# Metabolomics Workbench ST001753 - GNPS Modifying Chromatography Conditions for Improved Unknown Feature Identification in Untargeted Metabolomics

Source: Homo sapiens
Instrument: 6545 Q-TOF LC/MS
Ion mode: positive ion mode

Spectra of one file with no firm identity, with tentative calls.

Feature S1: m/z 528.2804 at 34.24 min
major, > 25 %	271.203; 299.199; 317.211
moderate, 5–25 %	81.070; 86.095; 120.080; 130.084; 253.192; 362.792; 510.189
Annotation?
Best ion formula, uncertain: C26H42NO10+.
Peaks:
  m/z 81.070 C6H9+
  m/z 271.203 C19H27O+
  m/z 299.199 C20H27O2+
  m/z 317.211 C20H29O3+

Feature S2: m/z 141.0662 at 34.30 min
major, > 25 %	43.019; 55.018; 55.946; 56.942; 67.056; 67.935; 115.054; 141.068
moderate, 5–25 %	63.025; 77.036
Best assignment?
Fragments with one fitting formula: 55.018 C3H3O+, 43.019 C2H3O+.

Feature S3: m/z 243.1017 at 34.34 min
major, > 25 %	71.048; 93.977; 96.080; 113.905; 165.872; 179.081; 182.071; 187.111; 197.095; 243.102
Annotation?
Best ion formula, uncertain: C15H15O3+. Much of the strong signal is not assigned to this ion.

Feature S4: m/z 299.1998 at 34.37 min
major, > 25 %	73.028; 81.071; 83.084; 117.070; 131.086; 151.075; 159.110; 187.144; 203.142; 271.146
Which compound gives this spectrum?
Best ion formula, uncertain: C20H27O2+.

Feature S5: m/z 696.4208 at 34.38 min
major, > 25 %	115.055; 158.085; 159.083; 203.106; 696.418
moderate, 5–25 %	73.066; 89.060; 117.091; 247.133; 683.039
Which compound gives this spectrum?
Fragments with one fitting formula: 117.091 C6H13O2+, 89.060 C4H9O2+. Often a marker: 89.060 (polyethylene glycol unit); isomers are possible.

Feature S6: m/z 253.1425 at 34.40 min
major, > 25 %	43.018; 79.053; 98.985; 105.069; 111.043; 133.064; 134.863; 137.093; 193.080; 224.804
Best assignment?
Fragments with one fitting formula: 43.018 C2H3O+.

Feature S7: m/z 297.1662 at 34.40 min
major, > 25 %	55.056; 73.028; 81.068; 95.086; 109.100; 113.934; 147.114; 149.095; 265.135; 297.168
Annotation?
Fragments with one fitting formula: 95.086 C7H11+, 73.028 C3H5O2+.

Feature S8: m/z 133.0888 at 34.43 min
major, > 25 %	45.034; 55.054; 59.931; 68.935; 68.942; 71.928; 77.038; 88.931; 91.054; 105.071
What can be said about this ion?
Fragments with one fitting formula: 105.071 C8H9+, 91.054 C7H7+. Often a marker: 91.054 (benzyl or tropylium); isomers are possible.

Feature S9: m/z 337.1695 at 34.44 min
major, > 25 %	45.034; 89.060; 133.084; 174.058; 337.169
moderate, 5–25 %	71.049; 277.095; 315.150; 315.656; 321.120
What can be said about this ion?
Fragments with one fitting formula: 89.060 C4H9O2+, 45.034 C2H5O+. Often a marker: 89.060 (polyethylene glycol unit); isomers are possible.

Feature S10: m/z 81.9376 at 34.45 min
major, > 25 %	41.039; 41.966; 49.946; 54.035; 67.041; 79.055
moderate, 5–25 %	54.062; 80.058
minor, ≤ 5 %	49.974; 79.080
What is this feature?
No annotation.

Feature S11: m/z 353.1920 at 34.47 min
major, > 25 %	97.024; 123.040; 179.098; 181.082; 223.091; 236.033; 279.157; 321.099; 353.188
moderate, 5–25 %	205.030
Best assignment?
No annotation.

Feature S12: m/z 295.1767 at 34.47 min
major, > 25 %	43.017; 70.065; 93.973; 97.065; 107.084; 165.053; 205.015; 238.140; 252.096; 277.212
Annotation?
Fragments with one fitting formula: 97.065 C6H9O+, 70.065 C4H8N+, 43.017 C2H3O+. Often a marker: 70.065 (proline immonium); isomers are possible.

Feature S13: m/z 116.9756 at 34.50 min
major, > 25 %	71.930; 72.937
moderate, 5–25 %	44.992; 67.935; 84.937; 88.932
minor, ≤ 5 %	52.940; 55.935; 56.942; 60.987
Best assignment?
Reads as inorganic or metal-containing ion.

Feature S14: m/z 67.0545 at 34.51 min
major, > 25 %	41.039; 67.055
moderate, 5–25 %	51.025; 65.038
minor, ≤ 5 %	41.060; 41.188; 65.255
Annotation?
Best ion formula, uncertain: C5H7+.
Peaks:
  m/z 41.039 C3H5+ (C2H2 lost)
  m/z 67.055 precursor

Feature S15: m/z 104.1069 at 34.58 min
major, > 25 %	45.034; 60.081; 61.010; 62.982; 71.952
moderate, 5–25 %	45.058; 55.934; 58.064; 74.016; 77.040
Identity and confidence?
The ion is C5H14NO+. Much of the strong signal is not assigned to this ion.

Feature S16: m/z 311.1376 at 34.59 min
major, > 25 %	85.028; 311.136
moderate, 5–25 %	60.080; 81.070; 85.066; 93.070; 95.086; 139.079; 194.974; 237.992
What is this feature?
Fragments with one fitting formula: 95.086 C7H11+, 93.070 C7H9+, 85.028 C4H5O2+, 81.070 C6H9+, 60.080 C3H10N+. Often a marker: 85.028 (the acylcarnitine marker); isomers are possible.

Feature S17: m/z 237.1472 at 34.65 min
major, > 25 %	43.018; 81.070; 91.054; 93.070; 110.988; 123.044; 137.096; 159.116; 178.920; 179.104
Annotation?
Best ion formula, uncertain: C14H21O3+.
Peaks:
  m/z 43.018 C2H3O+
  m/z 81.070 C6H9+
  m/z 91.054 C7H7+
  m/z 93.070 C7H9+
  m/z 123.044 C7H7O2+
  m/z 137.096 C9H13O+
  m/z 159.116 C12H15+ (C2H6O3 lost)

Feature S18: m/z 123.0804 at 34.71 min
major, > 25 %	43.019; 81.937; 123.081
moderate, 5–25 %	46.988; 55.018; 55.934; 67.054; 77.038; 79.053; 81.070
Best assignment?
C8H11O+; most likely C8H10O as [M+H]+. No structure assigned.

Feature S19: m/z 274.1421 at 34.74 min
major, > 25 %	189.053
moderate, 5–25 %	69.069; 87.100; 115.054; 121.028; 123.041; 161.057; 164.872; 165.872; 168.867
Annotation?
Best ion formula, uncertain: C16H20NO3+. Much of the strong signal is not assigned to this ion.

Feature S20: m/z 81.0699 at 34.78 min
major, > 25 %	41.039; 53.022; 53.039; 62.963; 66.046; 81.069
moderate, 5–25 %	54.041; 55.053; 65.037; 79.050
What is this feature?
Best ion formula, uncertain: C6H9+. The call may need more than this one scan.
Peaks:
  m/z 41.039 C3H5+ (C3H4 lost)
  m/z 53.039 C4H5+ (C2H4 lost)
  m/z 55.053 C4H7+ (C2H2 lost)
  m/z 81.069 precursor

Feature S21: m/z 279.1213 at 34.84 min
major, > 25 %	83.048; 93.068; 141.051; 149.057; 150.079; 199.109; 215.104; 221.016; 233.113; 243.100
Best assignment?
The ion is C15H19O5+. Much of the strong signal is not assigned to this ion.

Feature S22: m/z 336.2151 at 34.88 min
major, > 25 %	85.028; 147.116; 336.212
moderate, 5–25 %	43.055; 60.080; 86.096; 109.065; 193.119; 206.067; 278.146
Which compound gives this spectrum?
Best ion formula, uncertain: C17H31NNaO4+. This ion alone may not settle the call.
Peaks:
  m/z 43.055 C3H7+
  m/z 60.080 C3H10N+
  m/z 85.028 C4H5O2+
  m/z 86.096 C5H12N+
  m/z 109.065 C7H9O+
  m/z 147.116 C11H15+
  m/z 193.119 C10H18NaO2+
  m/z 336.212 precursor

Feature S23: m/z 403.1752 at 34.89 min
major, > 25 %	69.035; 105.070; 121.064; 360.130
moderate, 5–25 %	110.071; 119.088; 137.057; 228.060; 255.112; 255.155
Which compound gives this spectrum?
Fragments with one fitting formula: 105.070 C8H9+.

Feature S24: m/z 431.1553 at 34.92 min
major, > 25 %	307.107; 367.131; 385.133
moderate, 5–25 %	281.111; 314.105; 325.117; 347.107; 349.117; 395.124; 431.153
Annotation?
No annotation.

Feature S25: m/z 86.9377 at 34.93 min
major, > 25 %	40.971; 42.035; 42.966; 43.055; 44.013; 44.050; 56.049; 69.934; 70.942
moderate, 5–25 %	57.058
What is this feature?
Unassigned.

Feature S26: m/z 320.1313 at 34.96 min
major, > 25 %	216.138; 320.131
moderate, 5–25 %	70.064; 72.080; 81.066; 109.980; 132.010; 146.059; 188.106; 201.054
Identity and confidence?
Candidate ion formulas, none certain: C17H22NO3S+, score 0.74. If right, neutral C17H21NO3S, [M+H]+. Assuming C17H22NO3S+: fragment formulas: 216.138 C14H18NO+, 201.054 C12H9O3+, 188.106 C12H14NO+, 146.059 C9H8NO+, 132.010 C4H6NO2S+, 72.080 C4H10N+, 70.064 C4H8N+.

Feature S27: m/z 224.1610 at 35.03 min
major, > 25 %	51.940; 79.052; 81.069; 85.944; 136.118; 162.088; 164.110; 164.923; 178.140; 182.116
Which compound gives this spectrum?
Unknown.

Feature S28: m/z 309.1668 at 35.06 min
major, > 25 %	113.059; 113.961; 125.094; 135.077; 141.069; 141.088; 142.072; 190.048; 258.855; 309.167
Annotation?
Fragments with one fitting formula: 141.069 C11H9+.

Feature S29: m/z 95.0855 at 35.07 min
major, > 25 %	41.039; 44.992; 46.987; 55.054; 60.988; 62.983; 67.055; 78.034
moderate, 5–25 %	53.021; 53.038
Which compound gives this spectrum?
Best ion formula, uncertain: C7H11+. The call may need more than this one scan. Much of the strong signal is not assigned to this ion.

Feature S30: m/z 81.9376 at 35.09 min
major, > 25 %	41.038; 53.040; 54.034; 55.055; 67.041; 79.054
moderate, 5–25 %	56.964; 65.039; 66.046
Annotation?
Not annotated.

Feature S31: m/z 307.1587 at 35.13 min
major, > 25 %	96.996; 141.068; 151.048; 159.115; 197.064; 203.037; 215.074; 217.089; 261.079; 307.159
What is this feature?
No confident match or formula.

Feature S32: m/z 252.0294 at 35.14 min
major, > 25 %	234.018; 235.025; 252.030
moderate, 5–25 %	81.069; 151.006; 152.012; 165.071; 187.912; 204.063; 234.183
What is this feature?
Neutral losses: H2O to 234.018.

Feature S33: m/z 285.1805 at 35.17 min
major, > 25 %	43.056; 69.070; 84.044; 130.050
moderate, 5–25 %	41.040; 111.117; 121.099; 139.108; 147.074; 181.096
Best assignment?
C14H25N2O4+; most likely C14H24N2O4 as [M+H]+. No structure assigned. Likely class: Carboxylic acids and derivatives.
Peaks:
  m/z 41.040 C3H5+
  m/z 69.070 C5H9+
  m/z 84.044 C4H6NO+
  m/z 111.117 C8H15+
  m/z 130.050 C5H8NO3+
  m/z 181.096 C9H13N2O2+

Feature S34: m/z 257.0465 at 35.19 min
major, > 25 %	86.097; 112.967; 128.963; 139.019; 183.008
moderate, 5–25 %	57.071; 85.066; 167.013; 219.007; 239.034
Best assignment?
Fragments with one fitting formula: 57.071 C4H9+.
